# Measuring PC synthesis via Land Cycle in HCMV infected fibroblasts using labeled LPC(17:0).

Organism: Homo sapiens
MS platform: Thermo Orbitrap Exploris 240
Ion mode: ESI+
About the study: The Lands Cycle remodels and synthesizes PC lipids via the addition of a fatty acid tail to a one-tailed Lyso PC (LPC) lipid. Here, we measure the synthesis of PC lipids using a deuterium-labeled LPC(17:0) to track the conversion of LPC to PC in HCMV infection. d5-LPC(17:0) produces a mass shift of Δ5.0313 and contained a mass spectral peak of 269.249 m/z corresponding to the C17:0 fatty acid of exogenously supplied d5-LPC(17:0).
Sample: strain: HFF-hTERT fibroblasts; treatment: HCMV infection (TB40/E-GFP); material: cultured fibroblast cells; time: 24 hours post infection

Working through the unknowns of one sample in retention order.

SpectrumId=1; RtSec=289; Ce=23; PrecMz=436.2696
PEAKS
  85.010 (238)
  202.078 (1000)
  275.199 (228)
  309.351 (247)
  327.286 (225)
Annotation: Ion formula probably C24H38NO6+.
Peak assignments: 202.078 C16H10+•

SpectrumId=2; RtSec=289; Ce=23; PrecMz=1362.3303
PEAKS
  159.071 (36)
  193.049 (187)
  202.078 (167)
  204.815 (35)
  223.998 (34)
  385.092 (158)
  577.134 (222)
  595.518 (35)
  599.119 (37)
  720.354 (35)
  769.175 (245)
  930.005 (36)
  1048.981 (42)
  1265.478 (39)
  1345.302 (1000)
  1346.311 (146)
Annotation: Tentatively O=C1OCCOC(=O)c2ccc(cc2)C(=O)OCCOC(=O)c2ccc(cc2)C(=O)OCCOC(=O)c2ccc(cc2)C(=O)OCCOC(=O)c2ccc(cc2)C(=O)OCCOC(=O)c2ccc(cc2)C(=O)OCCOC(=O)c2ccc(cc2)C(=O)OCCOC(=O)c2ccc1cc2 or a related isomer (C70H56O28, [M+NH4]+).
Peak assignments: 193.049 C10H9O4+; 202.078 C16H10+•; 385.092 C20H17O8+; 1345.302 C70H57O28+ loss of NH3; 1346.311 C70H58O28+•
Possible structures for C70H56O28 [M+NH4]+ (probability): O=C1OCCOC(=O)c2ccc(cc2)C(=O)OCCOC(=O)c2ccc(cc2)C(=O)OCCOC(=O)c2ccc(cc2)C(=O)OCCOC(=O)c2ccc(cc2)C(=O)OCCOC(=O)c2ccc(cc2)C(=O)OCCOC(=O)c2ccc(cc2)C(=O)OCCOC(=O)c2ccc1cc2 0.18; something else 0.82

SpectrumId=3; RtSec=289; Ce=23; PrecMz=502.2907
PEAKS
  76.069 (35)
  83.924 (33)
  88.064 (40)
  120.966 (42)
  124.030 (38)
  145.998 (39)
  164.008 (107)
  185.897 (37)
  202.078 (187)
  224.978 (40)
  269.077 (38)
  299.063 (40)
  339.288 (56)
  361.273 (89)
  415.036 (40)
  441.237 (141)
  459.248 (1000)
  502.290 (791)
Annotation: Ion C23H46NNaO7P+, likely [M+Na]+ of C23H46NO7P; structure open. Class: Glycerophospholipids. This scan alone may not settle the call.
Peak assignments: 164.008 C2H8NNaO4P+; 441.237 C21H39NaO6P+ loss of C2H7NO; 459.248 C21H41NaO7P+ loss of C2H5N; 502.290 precursor

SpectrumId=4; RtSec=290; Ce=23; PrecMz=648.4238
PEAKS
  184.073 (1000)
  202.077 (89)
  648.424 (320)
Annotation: Ion formula probably C33H63NO9P+.
Peak assignments: 184.073 C5H15NO4P+; 648.424 precursor

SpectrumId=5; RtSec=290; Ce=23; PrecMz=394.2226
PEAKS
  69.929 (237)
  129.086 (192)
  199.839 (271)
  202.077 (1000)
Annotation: Ion formula probably C21H32NO6+. This scan alone may not settle the call.
Peak assignments: 202.077 C16H10+•
Possible structures for C21H28O6 [M+NH4]+ (probability): Bisphenol A bis(2,3-dihydroxypropyl) ether, CC(C)(c1ccc(OCC(O)CO)cc1)c1ccc(OCC(O)CO)cc1 0.10; something else 0.90

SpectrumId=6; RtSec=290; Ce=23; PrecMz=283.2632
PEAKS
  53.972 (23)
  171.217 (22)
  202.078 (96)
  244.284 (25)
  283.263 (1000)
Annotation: Ion formula probably C18H35O2+.

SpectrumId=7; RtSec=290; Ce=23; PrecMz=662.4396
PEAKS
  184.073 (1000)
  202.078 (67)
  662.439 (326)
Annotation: Ion C34H65NO9P+, likely [M+H-H2O]+ of C34H66NO10P; structure open. This scan alone may not settle the call.
Peak assignments: 184.073 C5H15NO4P+; 662.439 precursor

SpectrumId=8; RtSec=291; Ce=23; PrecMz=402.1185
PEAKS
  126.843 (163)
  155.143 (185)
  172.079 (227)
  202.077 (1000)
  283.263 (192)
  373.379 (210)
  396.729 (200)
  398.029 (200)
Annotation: Formula candidates: C20H20NO8+, score 0.50.

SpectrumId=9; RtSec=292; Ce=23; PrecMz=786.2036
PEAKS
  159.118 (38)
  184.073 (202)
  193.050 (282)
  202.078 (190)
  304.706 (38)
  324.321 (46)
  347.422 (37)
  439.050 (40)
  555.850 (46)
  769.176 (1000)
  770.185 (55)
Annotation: Tentatively O=C1OCCOC(=O)c2ccc(cc2)C(=O)OCCOC(=O)c2ccc(cc2)C(=O)OCCOC(=O)c2ccc(cc2)C(=O)OCCOC(=O)c2ccc1cc2 (C40H32O16, [M+NH4]+). This scan alone may not settle the call.
Peak assignments: 184.073 C9H12O4+•; 193.050 C10H9O4+; 202.078 C16H10+•; 439.050 C18H15O13+; 769.176 C40H33O16+ loss of NH3
Possible structures for C40H32O16 [M+NH4]+ (probability): O=C1OCCOC(=O)c2ccc(cc2)C(=O)OCCOC(=O)c2ccc(cc2)C(=O)OCCOC(=O)c2ccc(cc2)C(=O)OCCOC(=O)c2ccc1cc2 0.67; something else 0.33

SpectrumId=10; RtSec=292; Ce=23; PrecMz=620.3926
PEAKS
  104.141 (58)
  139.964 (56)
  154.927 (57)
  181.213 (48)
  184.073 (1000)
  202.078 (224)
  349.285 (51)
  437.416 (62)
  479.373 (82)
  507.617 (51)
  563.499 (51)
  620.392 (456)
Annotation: Ion formula probably C31H59NO9P+.
Peak assignments: 184.073 C5H15NO4P+; 479.373 C29H51O5+ loss of C2H8NO4P; 620.392 precursor

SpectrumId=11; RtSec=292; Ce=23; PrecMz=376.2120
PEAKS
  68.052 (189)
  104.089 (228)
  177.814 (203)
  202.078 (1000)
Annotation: Ion formula probably C21H30NO5+. This scan alone may not settle the call.
Peak assignments: 202.078 C16H10+•

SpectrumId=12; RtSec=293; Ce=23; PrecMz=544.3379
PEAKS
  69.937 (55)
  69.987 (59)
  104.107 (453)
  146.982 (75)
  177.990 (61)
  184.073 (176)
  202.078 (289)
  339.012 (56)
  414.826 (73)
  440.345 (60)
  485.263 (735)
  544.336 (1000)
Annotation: Ion C26H52NNaO7P+, likely [M+Na]+ of C26H52NO7P; structure open.
Peak assignments: 104.107 C5H14NO+; 146.982 C2H5NaO4P+; 177.990 C4H5NO5P+; 485.263 C23H43NaO7P+ loss of C3H9N; 544.336 precursor

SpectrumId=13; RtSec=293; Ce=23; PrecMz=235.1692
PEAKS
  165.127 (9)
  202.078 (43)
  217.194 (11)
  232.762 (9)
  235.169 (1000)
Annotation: Ion formula probably C15H23O2+. This scan alone may not settle the call.

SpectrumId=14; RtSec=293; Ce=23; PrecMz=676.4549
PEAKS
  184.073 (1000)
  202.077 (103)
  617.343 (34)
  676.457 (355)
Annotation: Ion formula probably C35H67NO9P+. Class: Glycerophospholipids.
Peak assignments: 184.073 C5H15NO4P+; 676.457 precursor

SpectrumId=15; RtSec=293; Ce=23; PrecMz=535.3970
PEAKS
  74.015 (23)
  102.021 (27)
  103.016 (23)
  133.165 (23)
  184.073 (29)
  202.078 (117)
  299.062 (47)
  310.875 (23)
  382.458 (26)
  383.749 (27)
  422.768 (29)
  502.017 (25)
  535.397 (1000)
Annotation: Ion formula probably C30H56NaO6+. This scan alone may not settle the call.

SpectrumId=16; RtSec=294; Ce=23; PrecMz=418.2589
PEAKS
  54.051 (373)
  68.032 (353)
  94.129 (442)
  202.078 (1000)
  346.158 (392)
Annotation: Ion formula probably C24H36NO5+.

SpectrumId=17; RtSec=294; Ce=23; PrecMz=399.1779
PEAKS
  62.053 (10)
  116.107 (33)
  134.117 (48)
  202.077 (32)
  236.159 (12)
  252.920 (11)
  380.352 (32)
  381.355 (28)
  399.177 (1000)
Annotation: Not annotated.

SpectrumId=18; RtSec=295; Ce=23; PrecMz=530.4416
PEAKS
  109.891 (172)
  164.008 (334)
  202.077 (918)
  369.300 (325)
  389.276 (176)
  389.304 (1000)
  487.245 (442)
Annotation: Ion formula probably C30H60NO6+. This scan alone may not settle the call. Much of the strong signal is not assigned to this ion.

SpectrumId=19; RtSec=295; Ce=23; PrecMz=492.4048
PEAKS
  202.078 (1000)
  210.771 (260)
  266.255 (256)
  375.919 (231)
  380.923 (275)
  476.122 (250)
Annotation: Ion formula probably C30H54NO4+. This scan alone may not settle the call.
